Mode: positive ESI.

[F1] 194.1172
194.118;100(C11H16NO2+ (precursor)) 135.044;73(C8H7O2+ loss of C3H9N) 58.066;23(C3H8N+) 179.085;5 107.049;4(C7H7O+ loss of C4H9NO)
Interpretation: Tentatively (4-carboxyphenyl)methyl-trimethylazanium, C[N+](C)(C)Cc1ccc(C(=O)O)cc1 (C11H16NO2, [M]+). Confidence 0.58. Eluted at 3.8 min.
Ranked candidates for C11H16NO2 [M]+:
- (4-carboxyphenyl)methyl-trimethylazanium, C[N+](C)(C)Cc1ccc(C(=O)O)cc1, p=0.58
- (3-carboxyphenyl)methyl-trimethylazanium, C[N+](C)(C)Cc1cccc(C(=O)O)c1, p=0.06
- something else, p=0.36

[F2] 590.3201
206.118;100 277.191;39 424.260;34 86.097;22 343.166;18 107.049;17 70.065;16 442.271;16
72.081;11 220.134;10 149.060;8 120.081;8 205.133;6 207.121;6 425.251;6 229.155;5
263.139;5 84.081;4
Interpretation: Fragments with one fitting formula: 120.081 C8H10N+, 107.049 C7H7O+, 86.097 C5H12N+, 72.081 C4H10N+, 70.065 C4H8N+. Eluted at 3.8 min.

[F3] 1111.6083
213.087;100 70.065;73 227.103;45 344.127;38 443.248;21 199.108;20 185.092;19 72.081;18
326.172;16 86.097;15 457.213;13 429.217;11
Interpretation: Fragments with one fitting formula: 86.097 C5H12N+, 72.081 C4H10N+, 70.065 C4H8N+. Eluted at 3.8 min.

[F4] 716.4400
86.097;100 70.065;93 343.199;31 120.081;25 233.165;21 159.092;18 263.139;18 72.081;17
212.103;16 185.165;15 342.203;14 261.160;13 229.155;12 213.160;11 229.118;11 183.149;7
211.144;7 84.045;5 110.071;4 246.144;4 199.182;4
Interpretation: Fragments with one fitting formula: 159.092 C10H11N2+, 120.081 C8H10N+, 86.097 C5H12N+, 84.045 C4H6NO+, 72.081 C4H10N+, 70.065 C4H8N+. Eluted at 3.8 min.

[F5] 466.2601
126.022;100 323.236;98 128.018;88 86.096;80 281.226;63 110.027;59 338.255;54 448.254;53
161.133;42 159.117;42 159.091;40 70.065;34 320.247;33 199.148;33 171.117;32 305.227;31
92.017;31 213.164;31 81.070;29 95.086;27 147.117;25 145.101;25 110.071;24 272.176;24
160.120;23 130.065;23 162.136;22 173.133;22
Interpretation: Fragments with one fitting formula: 173.133 C13H17+, 171.117 C13H15+, 161.133 C12H17+, 159.117 C12H15+, 159.091 C10H11N2+, 147.117 C11H15+, 145.101 C11H13+, 130.065 C9H8N+, 110.071 C5H8N3+, 95.086 C7H11+, 86.096 C5H12N+, 81.070 C6H9+, 70.065 C4H8N+. Eluted at 3.8 min.

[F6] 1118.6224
227.175;100(C12H23N2O2+) 70.065;67(C4H8N+) 199.180;48(C11H23N2O+) 86.096;46(C5H12N+) 284.139;41(C16H18N3O2+) 125.071;36(C6H9N2O+) 531.257;34 256.145;34(C15H18N3O+)
326.244;29(C17H32N3O3+) 72.081;28(C4H10N+) 136.076;25(C8H10NO+) 248.124;24(C9H18N3O5+) 159.092;21(C10H11N2+) 213.159;18(C11H21N2O2+) 147.076;17(C5H11N2O3+) 263.139;15(C14H19N2O3+)
235.144;13(C13H19N2O2+) 385.187;13 171.149;12(C9H19N2O+) 277.154;11(C15H21N2O3+) 199.144;11(C10H19N2O2+) 185.165;9(C10H21N2O+) 233.128;8(C13H17N2O2+) 312.228;8(C16H30N3O3+)
130.050;8(C5H8NO3+) 376.224;8 230.113;7(C9H16N3O4+) 130.065;7(C9H8N+)
Interpretation: Best ion formula, uncertain: C56H84N11O13+. Likely class: Polypeptides. Confidence 0.77. Eluted at 3.8 min.

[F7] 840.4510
136.076;100(C8H10NO+) 86.097;99(C5H12N+) 120.081;83(C8H10N+) 249.159;51(C14H21N2O2+) 70.065;35(C4H8N+) 295.128;34(C14H19N2O5+) 277.155;30(C15H21N2O3+) 72.081;20(C4H10N+)
270.181;17(C13H24N3O3+) 143.118;12(C7H15N2O+) 233.165;11(C14H21N2O+) 317.220;10 185.164;7(C10H21N2O+) 213.159;7 334.176;6(C17H24N3O4+) 447.257;6(C18H35N6O7+)
110.071;6(C5H8N3+) 148.060;6(C5H10NO4+) 225.160;5(C12H21N2O2+) 155.082;5(C7H11N2O2+) 261.159;5 171.113;5(C8H15N2O2+) 215.138;5 84.081;4(C5H10N+)
129.102;4 426.674;4
Interpretation: C42H62N7O11+; most likely C42H61N7O11 as [M+H]+. No structure assigned. Confidence 0.88. Eluted at 3.8 min.

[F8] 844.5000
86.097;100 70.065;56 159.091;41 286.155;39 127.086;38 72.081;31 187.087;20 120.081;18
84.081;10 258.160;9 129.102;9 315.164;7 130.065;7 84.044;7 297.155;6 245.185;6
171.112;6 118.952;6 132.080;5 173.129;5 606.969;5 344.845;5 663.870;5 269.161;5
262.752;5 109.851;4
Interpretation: Fragments with one fitting formula: 173.129 C8H17N2O2+, 159.091 C10H11N2+, 130.065 C9H8N+, 127.086 C6H11N2O+, 120.081 C8H10N+, 86.097 C5H12N+, 84.081 C5H10N+, 84.044 C4H6NO+, 72.081 C4H10N+, 70.065 C4H8N+. Eluted at 3.8 min.

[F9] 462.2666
126.022;100(C2H8NO3S+) 462.267;48(C26H40NO4S+ (precursor)) 337.252;42(C24H33O+) 159.117;36(C12H15+) 161.132;32(C12H17+) 319.242;26(C24H31+) 208.064;24(C7H14NO4S+) 199.148;20(C15H19+)
213.164;17(C16H21+) 147.117;17(C11H15+) 185.132;15(C14H17+) 175.148;13(C13H19+) 223.148;12(C17H19+) 173.132;12(C13H17+) 145.101;11(C11H13+) 105.070;10(C8H9+)
133.101;10(C10H13+) 119.085;10(C9H11+) 209.132;10(C16H17+) 81.070;9(C6H9+) 227.179;8(C17H23+) 121.101;8(C9H13+) 157.101;8(C12H13+) 241.159;7(C17H21O+)
227.144;7(C16H19O+) 131.085;7(C10H11+) 107.085;7(C8H11+) 175.112;7(C12H15O+)
Interpretation: Best ion formula, uncertain: C26H40NO4S+. Confidence 0.64. Eluted at 3.8 min.

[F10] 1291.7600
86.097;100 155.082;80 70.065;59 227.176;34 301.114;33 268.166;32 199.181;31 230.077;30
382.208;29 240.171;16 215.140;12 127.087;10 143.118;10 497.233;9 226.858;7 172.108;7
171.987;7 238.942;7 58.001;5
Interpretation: Fragments with one fitting formula: 172.108 C7H14N3O2+, 155.082 C7H11N2O2+, 143.118 C7H15N2O+, 127.087 C6H11N2O+, 86.097 C5H12N+, 70.065 C4H8N+. Eluted at 3.8 min.

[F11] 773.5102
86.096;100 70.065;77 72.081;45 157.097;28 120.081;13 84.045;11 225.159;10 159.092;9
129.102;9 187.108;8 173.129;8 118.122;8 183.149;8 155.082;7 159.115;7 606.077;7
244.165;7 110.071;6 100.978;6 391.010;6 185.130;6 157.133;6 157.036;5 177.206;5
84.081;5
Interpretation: Fragments with one fitting formula: 173.129 C8H17N2O2+, 159.092 C10H11N2+, 157.097 C7H13N2O2+, 155.082 C7H11N2O2+, 120.081 C8H10N+, 118.122 C6H16NO+, 110.071 C5H8N3+, 86.096 C5H12N+, 84.045 C4H6NO+, 72.081 C4H10N+, 70.065 C4H8N+. Eluted at 3.8 min.

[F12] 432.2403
293.211;100(C18H29O3+) 86.096;39(C5H12N+) 414.230;30(C21H36NO5S+ loss of H2O) 432.240;30(C21H38NO6S+ (precursor)) 139.112;30(C9H15O+) 81.070;25(C6H9+) 232.100;24(C10H18NO3S+) 95.086;22(C7H11+)
70.065;22(C4H8N+) 109.101;14(C8H13+) 211.133;14(C12H19O3+) 69.070;13(C5H9+) 173.117;13(C9H17O3+) 275.199;13 125.096;12(C8H13O+) 151.112;11(C10H15O+)
97.101;10(C7H13+) 145.100;9(C11H13+) 121.101;9(C9H13+) 55.055;8(C4H7+) 159.092;8 119.085;8(C9H11+) 71.086;8(C5H11+) 107.085;7(C8H11+)
223.133;7(C13H19O3+) 304.120;7 157.102;7(C12H13+) 368.228;7
Interpretation: Best ion formula, uncertain: C21H38NO6S+. Another ion of the same compound would help confirm this. Confidence 0.66. Eluted at 3.8 min.

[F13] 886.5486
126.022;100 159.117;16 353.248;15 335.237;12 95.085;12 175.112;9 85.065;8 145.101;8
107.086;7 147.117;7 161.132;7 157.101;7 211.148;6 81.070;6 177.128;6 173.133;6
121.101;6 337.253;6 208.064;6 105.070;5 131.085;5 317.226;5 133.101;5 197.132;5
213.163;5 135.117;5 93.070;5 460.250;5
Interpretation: Fragments with one fitting formula: 173.133 C13H17+, 161.132 C12H17+, 159.117 C12H15+, 157.101 C12H13+, 147.117 C11H15+, 145.101 C11H13+, 133.101 C10H13+, 131.085 C10H11+, 121.101 C9H13+, 107.086 C8H11+, 105.070 C8H9+, 95.085 C7H11+, 85.065 C5H9O+, 81.070 C6H9+. Eluted at 3.8 min.

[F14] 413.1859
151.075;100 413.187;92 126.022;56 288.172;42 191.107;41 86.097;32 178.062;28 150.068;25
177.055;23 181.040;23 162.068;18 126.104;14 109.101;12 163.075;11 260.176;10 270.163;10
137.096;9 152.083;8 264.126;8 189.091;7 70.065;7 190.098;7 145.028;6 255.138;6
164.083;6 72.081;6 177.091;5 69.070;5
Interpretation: Fragments with one fitting formula: 137.096 C9H13O+, 109.101 C8H13+, 86.097 C5H12N+, 72.081 C4H10N+, 70.065 C4H8N+. Eluted at 3.8 min.

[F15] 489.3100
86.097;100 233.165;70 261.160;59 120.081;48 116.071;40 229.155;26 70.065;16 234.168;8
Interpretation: Ranked ion formulas (unconfirmed): C31H41N2O3+ (score 0.30, explains 87%). Fragments with one fitting formula: 120.081 C8H10N+, 116.071 C5H10NO2+, 86.097 C5H12N+, 70.065 C4H8N+. Eluted at 3.8 min.

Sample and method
Species: Mus musculus
Mass spectrometer: Q Exactive
Method: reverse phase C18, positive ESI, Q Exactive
Extract: methanol-water (1:1)
Material: jejunum
Study: ABX 3D Mouse Plates 1-16
Keywords: 3DMouse
Repository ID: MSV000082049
